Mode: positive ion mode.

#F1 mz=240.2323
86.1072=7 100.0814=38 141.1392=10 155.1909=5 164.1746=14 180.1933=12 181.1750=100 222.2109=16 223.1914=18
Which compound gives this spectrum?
Best ion formula, uncertain: C15H30NO+. A better scan would help confirm this. Much of the strong signal is not assigned to this ion. It comes off at 74.8 min.

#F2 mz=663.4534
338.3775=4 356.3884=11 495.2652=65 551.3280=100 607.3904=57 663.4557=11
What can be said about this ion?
[M+H]+ of C42H63O4P; probably Tris(2,4-di-tert-butylphenyl)phosphate, CC(C)(C)c1ccc(OP(=O)(Oc2ccc(C(C)(C)C)cc2C(C)(C)C)Oc2ccc(C(C)(C)C)cc2C(C)(C)C)c(C(C)(C)C)c1 or a near isomer. Likely class: Organic phosphoric acids and derivatives. It comes off at 75.0 min.
Peaks:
- 663.4557 C42H64O4P+ precursor
- 607.3904 C38H56O4P+ loss of C4H8
- 551.3280 C34H48O4P+
- 495.2652 C30H40O4P+
Possible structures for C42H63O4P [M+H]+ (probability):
- Tris(2,4-di-tert-butylphenyl)phosphate, CC(C)(C)c1ccc(OP(=O)(Oc2ccc(C(C)(C)C)cc2C(C)(C)C)Oc2ccc(C(C)(C)C)cc2C(C)(C)C)c(C(C)(C)C)c1 0.49
- tris(3,5-ditert-butylphenyl) phosphate, CC(C)(C)c1cc(OP(=O)(Oc2cc(C(C)(C)C)cc(C(C)(C)C)c2)Oc2cc(C(C)(C)C)cc(C(C)(C)C)c2)cc(C(C)(C)C)c1 0.04
- not listed 0.47

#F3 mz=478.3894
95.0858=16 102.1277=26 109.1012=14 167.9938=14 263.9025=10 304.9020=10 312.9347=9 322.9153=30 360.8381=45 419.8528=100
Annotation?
Best ion formula, uncertain: C29H52NO4+. A better scan would help confirm this. It comes off at 75.1 min.

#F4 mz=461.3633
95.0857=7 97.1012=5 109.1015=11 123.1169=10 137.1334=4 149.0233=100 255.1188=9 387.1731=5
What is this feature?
Best ion formula, uncertain: C29H49O4+. A better scan would help confirm this. It comes off at 75.2 min.
Peaks:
- 149.0233 C8H5O3+
- 137.1334 C10H17+
- 123.1169 C9H15+
- 109.1015 C8H13+
- 97.1012 C7H13+
- 95.0857 C7H11+
Possible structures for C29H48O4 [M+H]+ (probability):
- 1-O-decyl 2-O-undecyl benzene-1,2-dicarboxylate, CCCCCCCCCCCOC(=O)c1ccccc1C(=O)OCCCCCCCCCC 0.11
- not listed 0.89

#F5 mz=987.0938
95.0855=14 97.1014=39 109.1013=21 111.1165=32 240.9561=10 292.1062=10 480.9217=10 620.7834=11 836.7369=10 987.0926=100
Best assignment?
By mass alone: 111.1165 C8H15+, 97.1014 C7H13+. No formula scored well. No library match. It comes off at 75.3 min.

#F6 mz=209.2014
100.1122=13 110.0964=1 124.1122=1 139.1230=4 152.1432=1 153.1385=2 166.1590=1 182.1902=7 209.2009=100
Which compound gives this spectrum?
Ion C13H25N2+, likely [M+H]+ of C13H24N2; structure open. It comes off at 75.7 min.
Peaks:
- 209.2009 C13H25N2+ precursor
- 182.1902 C12H24N+ loss of HCN
- 166.1590 C11H20N+ loss of C2H5N
- 153.1385 C9H17N2+ loss of C4H8
- 152.1432 C10H18N+ loss of C3H7N
- 139.1230 C8H15N2+ loss of C5H10
- 124.1122 C8H14N+ loss of C5H11N
- 110.0964 C7H12N+ loss of C6H13N
- 100.1122 C6H14N+

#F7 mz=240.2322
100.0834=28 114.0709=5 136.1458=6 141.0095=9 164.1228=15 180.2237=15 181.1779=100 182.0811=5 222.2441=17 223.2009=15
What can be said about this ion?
Best ion formula, uncertain: C15H30NO+. A better scan would help confirm this. Much of the strong signal is not assigned to this ion. It comes off at 75.8 min.

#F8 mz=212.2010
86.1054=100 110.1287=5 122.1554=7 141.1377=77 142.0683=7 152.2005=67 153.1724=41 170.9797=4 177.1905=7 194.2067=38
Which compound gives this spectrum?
Best ion formula, uncertain: C13H26NO+. A better scan would help confirm this. Much of the strong signal is not assigned to this ion. It comes off at 76.4 min.

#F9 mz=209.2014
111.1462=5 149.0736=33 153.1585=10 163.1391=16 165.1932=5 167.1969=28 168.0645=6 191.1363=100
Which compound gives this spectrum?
Ion formula C13H25N2+; adduct and structure open. A better scan would help confirm this. Much of the strong signal is not assigned to this ion. It comes off at 76.8 min.

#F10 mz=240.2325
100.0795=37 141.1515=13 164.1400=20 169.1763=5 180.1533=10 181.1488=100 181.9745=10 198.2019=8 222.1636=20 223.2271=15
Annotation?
Best ion formula, uncertain: C15H30NO+. A better scan would help confirm this. Much of the strong signal is not assigned to this ion. It comes off at 76.9 min.

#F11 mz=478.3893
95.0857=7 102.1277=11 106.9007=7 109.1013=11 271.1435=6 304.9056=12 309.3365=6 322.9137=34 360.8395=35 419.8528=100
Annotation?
Best ion formula, uncertain: C29H52NO4+. A better scan would help confirm this. Much of the strong signal is not assigned to this ion. It comes off at 77.1 min.

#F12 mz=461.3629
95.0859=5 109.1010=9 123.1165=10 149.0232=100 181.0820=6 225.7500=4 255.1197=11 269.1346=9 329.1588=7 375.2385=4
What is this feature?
Tentatively 1-O-decyl 2-O-(9-methyldecyl) benzene-1,2-dicarboxylate, CCCCCCCCCCOC(=O)c1ccccc1C(=O)OCCCCCCCCC(C)C or a related isomer (C29H48O4, [M+H]+). Likely class: Benzene and substituted derivatives. A better scan would help confirm this. It comes off at 77.3 min.
Peaks:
- 149.0232 C8H5O3+
- 123.1165 C9H15+
- 109.1010 C8H13+
- 95.0859 C7H11+
Possible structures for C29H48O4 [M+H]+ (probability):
- 1-O-decyl 2-O-undecyl benzene-1,2-dicarboxylate, CCCCCCCCCCCOC(=O)c1ccccc1C(=O)OCCCCCCCCCC 0.22
- CCCCCCCCCCCCCCOC(=O)c1ccccc1C(=O)OC(C(C)C)C(C)C 0.04
- 2-O-heptan-2-yl 1-O-tetradecyl benzene-1,2-dicarboxylate, CCCCCCCCCCCCCCOC(=O)c1ccccc1C(=O)OC(C)CCCCC 0.03
- 1-O-decyl 2-O-(9-methyldecyl) benzene-1,2-dicarboxylate, CCCCCCCCCCOC(=O)c1ccccc1C(=O)OCCCCCCCCC(C)C 0.03
- not listed 0.68

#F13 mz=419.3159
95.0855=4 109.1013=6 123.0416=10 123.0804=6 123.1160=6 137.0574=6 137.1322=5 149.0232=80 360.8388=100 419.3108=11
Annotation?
Ion C26H43O4+, likely [M+H]+ of C26H42O4; structure open. It comes off at 77.5 min.

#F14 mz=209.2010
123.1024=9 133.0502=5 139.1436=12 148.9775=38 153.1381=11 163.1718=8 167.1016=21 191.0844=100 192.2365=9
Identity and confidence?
Ion formula C13H25N2+; adduct and structure open. A better scan would help confirm this. Much of the strong signal is not assigned to this ion. It comes off at 77.9 min.

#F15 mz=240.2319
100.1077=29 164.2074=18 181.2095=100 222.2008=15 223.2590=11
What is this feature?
Best ion formula, uncertain: C15H30NO+. A better scan would help confirm this. Much of the strong signal is not assigned to this ion. It comes off at 78.0 min.

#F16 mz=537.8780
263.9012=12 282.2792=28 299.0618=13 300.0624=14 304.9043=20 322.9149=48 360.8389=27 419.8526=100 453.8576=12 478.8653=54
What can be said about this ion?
Likely inorganic or metal-containing ion. It comes off at 78.0 min.

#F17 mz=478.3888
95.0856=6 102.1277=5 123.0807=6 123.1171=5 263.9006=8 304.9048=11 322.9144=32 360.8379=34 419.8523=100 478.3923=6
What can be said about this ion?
Best ion formula, uncertain: C29H52NO4+. A better scan would help confirm this. Much of the strong signal is not assigned to this ion. It comes off at 78.2 min.

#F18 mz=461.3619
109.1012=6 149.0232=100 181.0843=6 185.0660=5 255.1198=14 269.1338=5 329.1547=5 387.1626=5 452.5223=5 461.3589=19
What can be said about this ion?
Ion C29H49O4+, likely [M+H]+ of C29H48O4; structure open. Likely class: Benzene and substituted derivatives. A better scan would help confirm this. It comes off at 78.4 min.
Peaks:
- 461.3589 C29H49O4+ precursor
- 181.0843 C10H13O3+
- 149.0232 C8H5O3+
- 109.1012 C8H13+
Possible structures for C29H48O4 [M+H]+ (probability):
- 1-O-decyl 2-O-undecyl benzene-1,2-dicarboxylate, CCCCCCCCCCCOC(=O)c1ccccc1C(=O)OCCCCCCCCCC 0.11
- 2-henicosoxycarbonylbenzoic acid, CCCCCCCCCCCCCCCCCCCCCOC(=O)c1ccccc1C(=O)O 0.10
- not listed 0.79

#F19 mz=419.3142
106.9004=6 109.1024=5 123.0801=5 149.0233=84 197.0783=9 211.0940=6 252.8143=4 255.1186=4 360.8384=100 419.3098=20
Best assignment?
Ion C26H43O4+, likely [M+H]+ of C26H42O4; structure open. It comes off at 78.7 min.

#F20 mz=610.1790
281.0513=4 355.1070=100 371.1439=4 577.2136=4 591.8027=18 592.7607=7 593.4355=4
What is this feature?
Likely siloxane background ion. A better scan would help confirm this. It comes off at 78.9 min.

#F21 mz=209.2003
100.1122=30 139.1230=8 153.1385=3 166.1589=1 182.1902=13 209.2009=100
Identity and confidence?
Ion C13H25N2+, likely [M+H]+ of C13H24N2; structure open. It comes off at 78.9 min.
Peaks:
- 209.2009 C13H25N2+ precursor
- 182.1902 C12H24N+ loss of HCN
- 166.1589 C11H20N+ loss of C2H5N
- 153.1385 C9H17N2+ loss of C4H8
- 139.1230 C8H15N2+ loss of C5H10
- 100.1122 C6H14N+

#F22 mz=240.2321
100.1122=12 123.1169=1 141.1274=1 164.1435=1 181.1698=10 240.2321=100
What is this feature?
Best ion formula, uncertain: C15H30NO+. It comes off at 79.0 min.
Peaks:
- 240.2321 C15H30NO+ precursor
- 141.1274 C9H17O+ loss of C6H13N
- 123.1169 C9H15+
- 100.1122 C6H14N+

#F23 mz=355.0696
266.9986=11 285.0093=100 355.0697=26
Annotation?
Likely siloxane background ion. It comes off at 79.0 min.

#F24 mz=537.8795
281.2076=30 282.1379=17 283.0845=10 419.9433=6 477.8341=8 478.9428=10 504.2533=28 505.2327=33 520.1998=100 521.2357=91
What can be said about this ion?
Likely inorganic or metal-containing ion. A better scan would help confirm this. It comes off at 79.2 min.

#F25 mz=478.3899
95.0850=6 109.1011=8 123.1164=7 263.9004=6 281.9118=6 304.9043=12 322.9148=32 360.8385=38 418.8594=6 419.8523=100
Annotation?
Best ion formula, uncertain: C29H52NO4+. A better scan would help confirm this. Much of the strong signal is not assigned to this ion. It comes off at 79.2 min.

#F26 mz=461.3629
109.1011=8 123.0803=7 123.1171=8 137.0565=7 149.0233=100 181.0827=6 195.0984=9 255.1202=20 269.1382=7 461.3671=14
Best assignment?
Ion C29H49O4+, likely [M+H]+ of C29H48O4; structure open. Likely class: Benzene and substituted derivatives. A better scan would help confirm this. It comes off at 79.4 min.
Peaks:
- 461.3671 C29H49O4+ precursor
- 149.0233 C8H5O3+
- 123.1171 C9H15+
- 123.0803 C8H11O+
- 109.1011 C8H13+
Possible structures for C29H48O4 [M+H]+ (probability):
- 1-O-decyl 2-O-undecyl benzene-1,2-dicarboxylate, CCCCCCCCCCCOC(=O)c1ccccc1C(=O)OCCCCCCCCCC 0.16
- 2-henicosoxycarbonylbenzoic acid, CCCCCCCCCCCCCCCCCCCCCOC(=O)c1ccccc1C(=O)O 0.06
- 1-O-decyl 2-O-(9-methyldecyl) benzene-1,2-dicarboxylate, CCCCCCCCCCOC(=O)c1ccccc1C(=O)OCCCCCCCCC(C)C 0.03
- not listed 0.75

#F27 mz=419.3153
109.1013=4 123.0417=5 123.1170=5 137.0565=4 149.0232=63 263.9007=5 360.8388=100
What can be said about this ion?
Best ion formula, uncertain: C26H43O4+. A better scan would help confirm this. Much of the strong signal is not assigned to this ion. It comes off at 79.7 min.

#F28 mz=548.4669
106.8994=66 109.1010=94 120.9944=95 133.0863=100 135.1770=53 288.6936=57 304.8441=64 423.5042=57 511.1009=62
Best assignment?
Best ion formula, uncertain: C34H62NO4+. A better scan would help confirm this. It comes off at 79.9 min.

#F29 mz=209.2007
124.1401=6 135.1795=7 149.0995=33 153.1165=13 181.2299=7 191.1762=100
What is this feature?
Ion formula C13H25N2+; adduct and structure open. A better scan would help confirm this. Much of the strong signal is not assigned to this ion. It comes off at 80.0 min.

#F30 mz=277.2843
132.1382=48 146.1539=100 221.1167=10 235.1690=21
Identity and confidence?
By mass alone: 146.1539 C8H20NO+, 132.1382 C7H18NO+. No formula scored well. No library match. It comes off at 80.0 min.

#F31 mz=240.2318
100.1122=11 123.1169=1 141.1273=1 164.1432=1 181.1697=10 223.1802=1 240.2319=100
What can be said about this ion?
Best ion formula, uncertain: C15H30NO+. It comes off at 80.1 min.
Peaks:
- 240.2319 C15H30NO+ precursor
- 141.1273 C9H17O+ loss of C6H13N
- 123.1169 C9H15+
- 100.1122 C6H14N+

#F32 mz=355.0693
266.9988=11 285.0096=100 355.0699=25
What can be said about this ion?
Likely siloxane background ion. It comes off at 80.1 min.

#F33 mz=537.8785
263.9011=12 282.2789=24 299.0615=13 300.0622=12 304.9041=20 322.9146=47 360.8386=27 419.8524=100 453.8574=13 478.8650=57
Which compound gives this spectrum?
Likely inorganic or metal-containing ion. It comes off at 80.3 min.

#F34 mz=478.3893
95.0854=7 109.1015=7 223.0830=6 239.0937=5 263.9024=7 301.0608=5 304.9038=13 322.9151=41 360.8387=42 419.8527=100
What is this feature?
Best ion formula, uncertain: C29H52NO4+. A better scan would help confirm this. Much of the strong signal is not assigned to this ion. It comes off at 80.3 min.

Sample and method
Sample origin: Homo sapiens
Acquired on: LTQ Orbitrap Velos
Study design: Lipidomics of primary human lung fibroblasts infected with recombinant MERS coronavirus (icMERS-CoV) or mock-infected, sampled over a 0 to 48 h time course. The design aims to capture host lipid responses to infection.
Material: primary lung fibroblasts
Treatment: mock infection (control)
Method: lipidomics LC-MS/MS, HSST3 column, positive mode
Time: 48 h
Study: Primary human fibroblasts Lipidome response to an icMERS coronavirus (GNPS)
